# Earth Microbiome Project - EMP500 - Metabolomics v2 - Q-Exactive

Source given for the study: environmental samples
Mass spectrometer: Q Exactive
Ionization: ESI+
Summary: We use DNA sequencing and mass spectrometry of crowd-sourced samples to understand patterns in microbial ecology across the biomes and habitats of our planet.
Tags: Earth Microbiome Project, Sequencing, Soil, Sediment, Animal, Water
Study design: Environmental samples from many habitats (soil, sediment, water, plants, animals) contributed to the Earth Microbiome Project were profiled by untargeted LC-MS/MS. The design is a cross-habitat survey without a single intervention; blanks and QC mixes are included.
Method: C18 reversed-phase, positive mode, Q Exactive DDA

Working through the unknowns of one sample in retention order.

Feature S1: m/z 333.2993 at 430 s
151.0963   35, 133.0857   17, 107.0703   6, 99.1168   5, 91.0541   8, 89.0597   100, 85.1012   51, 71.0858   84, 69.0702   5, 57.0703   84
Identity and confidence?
Tentatively 2-[2-(2-tridecoxyethoxy)ethoxy]ethanol, CCCCCCCCCCCCCOCCOCCOCCO or a related isomer (C19H40O4, [M+H]+). Class: Organooxygen compounds. (p = 0.57).
Fragment ions: m/z 151.0963 C6H15O4+; m/z 107.0703 C4H11O3+; m/z 99.1168 C7H15+; m/z 91.0541 C7H7+; m/z 85.1012 C6H13+; m/z 71.0858 C5H11+; m/z 69.0702 C5H9+; m/z 57.0703 C4H9+
Ranked candidates for C19H40O4 [M+H]+: 2-[2-(2-tridecoxyethoxy)ethoxy]ethanol, CCCCCCCCCCCCCOCCOCCOCCO 0.57; 2-[2-[2-(11-methyldodecoxy)ethoxy]ethoxy]ethanol, CC(C)CCCCCCCCCCOCCOCCOCCO 0.06; none of these 0.37

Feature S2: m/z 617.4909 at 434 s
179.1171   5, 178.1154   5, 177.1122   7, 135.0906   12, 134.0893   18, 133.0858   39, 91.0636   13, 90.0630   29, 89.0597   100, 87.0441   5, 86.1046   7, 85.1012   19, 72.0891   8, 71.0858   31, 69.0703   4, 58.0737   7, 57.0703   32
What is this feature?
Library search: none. Formula: undetermined. Small ions: 133.0858 C6H13O3+, 89.0597 C4H9O2+, 87.0441 C4H7O2+, 85.1012 C6H13+, 71.0858 C5H11+.

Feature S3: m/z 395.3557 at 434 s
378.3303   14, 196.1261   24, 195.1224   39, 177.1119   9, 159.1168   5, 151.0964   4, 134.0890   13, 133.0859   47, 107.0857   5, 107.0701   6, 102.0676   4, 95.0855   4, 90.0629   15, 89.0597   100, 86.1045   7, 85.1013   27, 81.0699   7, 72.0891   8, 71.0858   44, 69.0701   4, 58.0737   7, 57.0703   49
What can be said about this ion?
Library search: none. Formula: undetermined. Losses from the precursor: NH3 to 378.3303. Small ions: 133.0859 C6H13O3+, 107.0701 C4H11O3+, 89.0597 C4H9O2+, 85.1013 C6H13+, 81.0699 C6H9+, 71.0858 C5H11+, 57.0703 C4H9+.

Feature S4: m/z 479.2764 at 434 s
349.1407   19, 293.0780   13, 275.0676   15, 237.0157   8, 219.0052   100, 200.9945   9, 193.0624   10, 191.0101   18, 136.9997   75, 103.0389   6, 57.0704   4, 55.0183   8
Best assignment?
Tentative composition C28H40NaO5+. This scan alone may not settle the call. (p = 0.69).
Fragment ions: m/z 349.1407 C20H22NaO4+; m/z 293.0780 C16H14NaO4+; m/z 193.0624 C12H10NaO+; m/z 103.0389 C4H7O3+; m/z 57.0704 C4H9+; m/z 55.0183 C3H3O+

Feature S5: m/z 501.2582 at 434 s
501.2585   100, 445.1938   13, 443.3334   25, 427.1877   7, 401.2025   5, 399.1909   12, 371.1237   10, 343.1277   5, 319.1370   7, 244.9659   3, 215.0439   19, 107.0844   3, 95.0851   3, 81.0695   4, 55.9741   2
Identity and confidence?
Tentative composition C23H43NaO8P+. Another ion of the same compound would help confirm this.

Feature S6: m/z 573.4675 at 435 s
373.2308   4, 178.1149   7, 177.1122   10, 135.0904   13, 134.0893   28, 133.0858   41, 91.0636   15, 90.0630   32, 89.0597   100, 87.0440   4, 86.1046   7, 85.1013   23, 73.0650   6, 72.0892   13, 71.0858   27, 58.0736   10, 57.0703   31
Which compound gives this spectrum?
Tentative composition C28H65N2O9+. Another ion of the same compound would help confirm this. (p = 0.66).
Fragment ions: m/z 177.1122 C8H17O4+; m/z 133.0858 C6H13O3+; m/z 89.0597 C4H9O2+; m/z 87.0440 C4H7O2+; m/z 85.1013 C6H13+; m/z 73.0650 C4H9O+; m/z 71.0858 C5H11+; m/z 57.0703 C4H9+

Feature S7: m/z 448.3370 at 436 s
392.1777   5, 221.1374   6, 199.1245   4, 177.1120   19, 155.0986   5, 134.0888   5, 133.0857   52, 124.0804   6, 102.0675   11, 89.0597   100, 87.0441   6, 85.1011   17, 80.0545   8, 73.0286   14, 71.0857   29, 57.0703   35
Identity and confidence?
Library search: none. Formula: undetermined. Small ions: 133.0857 C6H13O3+, 89.0597 C4H9O2+, 87.0441 C4H7O2+, 85.1011 C6H13+, 73.0286 C3H5O2+, 71.0857 C5H11+, 57.0703 C4H9+.

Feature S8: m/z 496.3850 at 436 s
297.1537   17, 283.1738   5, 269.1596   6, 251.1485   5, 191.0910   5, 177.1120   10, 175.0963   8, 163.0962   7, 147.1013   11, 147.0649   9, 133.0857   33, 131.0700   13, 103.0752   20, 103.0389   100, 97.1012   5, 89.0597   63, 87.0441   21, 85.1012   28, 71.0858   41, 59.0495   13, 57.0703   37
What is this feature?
Tentatively CCCCCCCCCCCCCOCCOCCOCCOCCOCCOCC(=O)O or a related isomer (C25H50O8, [M+NH4]+). Class: Carboxylic acids and derivatives. (p = 0.60).
Fragment ions: m/z 297.1537 C12H25O8+; m/z 269.1596 C11H25O7+; m/z 251.1485 C11H23O6+; m/z 191.0910 C8H15O5+; m/z 177.1120 C8H17O4+; m/z 175.0963 C8H15O4+; m/z 163.0962 C7H15O4+; m/z 147.1013 C7H15O3+; m/z 147.0649 C6H11O4+; m/z 133.0857 C6H13O3+; m/z 131.0700 C6H11O3+; m/z 103.0752 C5H11O2+; m/z 103.0389 C4H7O3+; m/z 97.1012 C7H13+; m/z 89.0597 C4H9O2+; m/z 87.0441 C4H7O2+; m/z 85.1012 C6H13+; m/z 71.0858 C5H11+; m/z 59.0495 C3H7O+; m/z 57.0703 C4H9+
Ranked candidates for C25H50O8 [M+NH4]+: CCCCCCCCCCCCCOCCOCCOCCOCCOCCOCC(=O)O 0.60; none of these 0.40

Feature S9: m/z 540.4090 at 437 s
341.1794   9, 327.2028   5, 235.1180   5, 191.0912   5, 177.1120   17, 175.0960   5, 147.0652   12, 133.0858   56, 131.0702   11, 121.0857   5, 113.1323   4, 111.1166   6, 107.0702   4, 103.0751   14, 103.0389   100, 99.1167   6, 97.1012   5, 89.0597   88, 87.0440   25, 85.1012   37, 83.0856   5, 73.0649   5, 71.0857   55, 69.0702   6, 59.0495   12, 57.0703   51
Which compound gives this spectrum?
Tentatively CCCCCCCCCCCCCOCCOCCOCCOCCOCCOCCOCC(=O)O or a related isomer (C27H54O9, [M+NH4]+). Class: Carboxylic acids and derivatives. (p = 0.68).
Fragment ions: m/z 341.1794 C14H29O9+; m/z 235.1180 C10H19O6+; m/z 191.0912 C8H15O5+; m/z 177.1120 C8H17O4+; m/z 175.0960 C8H15O4+; m/z 147.0652 C6H11O4+; m/z 133.0858 C6H13O3+; m/z 131.0702 C6H11O3+; m/z 121.0857 C5H13O3+; m/z 113.1323 C8H17+; m/z 111.1166 C8H15+; m/z 107.0702 C4H11O3+; m/z 103.0751 C5H11O2+; m/z 103.0389 C4H7O3+; m/z 99.1167 C7H15+; m/z 97.1012 C7H13+; m/z 89.0597 C4H9O2+; m/z 87.0440 C4H7O2+; m/z 85.1012 C6H13+; m/z 83.0856 C6H11+; m/z 73.0649 C4H9O+; m/z 71.0857 C5H11+; m/z 69.0702 C5H9+; m/z 59.0495 C3H7O+; m/z 57.0703 C4H9+
Ranked candidates for C27H54O9 [M+NH4]+: CCCCCCCCCCCCCOCCOCCOCCOCCOCCOCCOCC(=O)O 0.68; none of these 0.32

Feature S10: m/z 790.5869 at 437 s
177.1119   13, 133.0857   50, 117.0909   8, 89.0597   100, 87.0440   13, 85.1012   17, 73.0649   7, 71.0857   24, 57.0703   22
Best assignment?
Likely formula C39H80O14 ([M+NH4]+, ion C39H84NO14+). Class: Organooxygen compounds. (p = 0.90).
Fragment ions: m/z 177.1119 C8H17O4+; m/z 133.0857 C6H13O3+; m/z 117.0909 C6H13O2+; m/z 89.0597 C4H9O2+; m/z 87.0440 C4H7O2+; m/z 85.1012 C6H13+; m/z 73.0649 C4H9O+; m/z 71.0857 C5H11+; m/z 57.0703 C4H9+
Ranked candidates for C39H80O14 [M+NH4]+: CCCCCCCCCCCCCOCCOCCOCCOCCOCCOCCOCCOCCOCCOCCOCCOCCOCCO 0.26; CC(C)CCCCCCCCCCOCCOCCOCCOCCOCCOCCOCCOCCOCCOCCOCCOCCOCCO 0.05; none of these 0.69

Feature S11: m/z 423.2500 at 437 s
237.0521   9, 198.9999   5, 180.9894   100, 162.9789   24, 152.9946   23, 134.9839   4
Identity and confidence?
[M+H]+ of C20H39O7P; best candidate, uncertain: dibutyl 2-dibutoxyphosphorylbutanedioate, CCCCOC(=O)CC(C(=O)OCCCC)P(=O)(OCCCC)OCCCC. Class: Organic phosphonic acids and derivatives. (p = 0.64).
Fragment ions: m/z 237.0521 C8H14O6P+; m/z 198.9999 C4H8O7P+; m/z 180.9894 C4H6O6P+; m/z 162.9789 C4H4O5P+; m/z 152.9946 C3H6O5P+; m/z 134.9839 C3H4O4P+
Ranked candidates for C20H39O7P [M+H]+: dibutyl 2-dibutoxyphosphorylbutanedioate, CCCCOC(=O)CC(C(=O)OCCCC)P(=O)(OCCCC)OCCCC 0.64; none of these 0.36

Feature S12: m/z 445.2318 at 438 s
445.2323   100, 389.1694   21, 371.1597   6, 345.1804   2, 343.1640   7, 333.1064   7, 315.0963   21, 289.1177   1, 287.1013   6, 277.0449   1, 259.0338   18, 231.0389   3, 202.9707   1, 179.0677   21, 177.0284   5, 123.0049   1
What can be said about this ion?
[M+Na]+ of C20H39O7P; best candidate, uncertain: dibutyl 2-dibutoxyphosphorylbutanedioate, CCCCOC(=O)CC(C(=O)OCCCC)P(=O)(OCCCC)OCCCC. Class: Organic phosphonic acids and derivatives. (p = 0.54).
Fragment ions: m/z 445.2323 C20H39NaO7P+ precursor; m/z 389.1694 C16H31NaO7P+; m/z 371.1597 C16H29NaO6P+; m/z 345.1804 C15H31NaO5P+; m/z 343.1640 C15H29NaO5P+; m/z 333.1064 C12H23NaO7P+; m/z 315.0963 C12H21NaO6P+; m/z 289.1177 C11H23NaO5P+; m/z 287.1013 C11H21NaO5P+; m/z 277.0449 C8H15NaO7P+; m/z 259.0338 C8H13NaO6P+; m/z 231.0389 C7H13NaO5P+; m/z 202.9707 C4H5NaO6P+; m/z 179.0677 C8H12NaO3+; m/z 177.0284 C4H11NaO4P+; m/z 123.0049 C4H4NaO3+
Ranked candidates for C20H39O7P [M+Na]+: dibutyl 2-dibutoxyphosphorylbutanedioate, CCCCOC(=O)CC(C(=O)OCCCC)P(=O)(OCCCC)OCCCC 0.54; CC(C)COC(=O)CC(C(=O)OCC(C)C)P(=O)(OCC(C)C)OCC(C)C (in silico) 0.06; none of these 0.40

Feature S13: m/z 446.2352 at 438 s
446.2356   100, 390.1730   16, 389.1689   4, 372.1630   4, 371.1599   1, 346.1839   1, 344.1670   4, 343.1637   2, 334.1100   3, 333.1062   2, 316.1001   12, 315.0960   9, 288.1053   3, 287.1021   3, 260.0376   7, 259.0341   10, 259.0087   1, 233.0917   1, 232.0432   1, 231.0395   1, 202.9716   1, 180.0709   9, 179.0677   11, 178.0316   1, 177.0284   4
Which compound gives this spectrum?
The ion is C20H39NaO7P+. What was isolated is the M+1 isotope of that ion.

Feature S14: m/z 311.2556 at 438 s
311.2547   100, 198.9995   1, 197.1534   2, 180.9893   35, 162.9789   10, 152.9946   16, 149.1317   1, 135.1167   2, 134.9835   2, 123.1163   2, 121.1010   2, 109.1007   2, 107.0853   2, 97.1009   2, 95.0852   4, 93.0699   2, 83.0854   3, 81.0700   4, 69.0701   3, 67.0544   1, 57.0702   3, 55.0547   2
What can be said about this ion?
The ion is C17H36NaO3+. Another ion of the same compound would help confirm this.

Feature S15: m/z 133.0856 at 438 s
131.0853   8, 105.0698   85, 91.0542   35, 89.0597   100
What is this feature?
The ion is C6H13O3+. May be an in-source fragment.

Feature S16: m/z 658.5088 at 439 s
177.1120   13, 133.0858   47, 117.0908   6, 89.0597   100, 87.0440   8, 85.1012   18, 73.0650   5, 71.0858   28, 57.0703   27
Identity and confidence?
Tentatively C13-Alcohol-10-ethoxylate, CCCCCCCCCCCCCOCCOCCOCCOCCOCCOCCOCCOCCOCCOCCO or a related isomer (C33H68O11, [M+NH4]+). Class: Organooxygen compounds. (p = 0.53).
Fragment ions: m/z 177.1120 C8H17O4+; m/z 133.0858 C6H13O3+; m/z 117.0908 C6H13O2+; m/z 89.0597 C4H9O2+; m/z 87.0440 C4H7O2+; m/z 85.1012 C6H13+; m/z 73.0650 C4H9O+; m/z 71.0858 C5H11+; m/z 57.0703 C4H9+
Ranked candidates for C33H68O11 [M+NH4]+: C13-Alcohol-10-ethoxylate, CCCCCCCCCCCCCOCCOCCOCCOCCOCCOCCOCCOCCOCCOCCO 0.38; CC(C)CCCCCCCCCCOCCOCCOCCOCCOCCOCCOCCOCCOCCOCCO 0.04; none of these 0.58
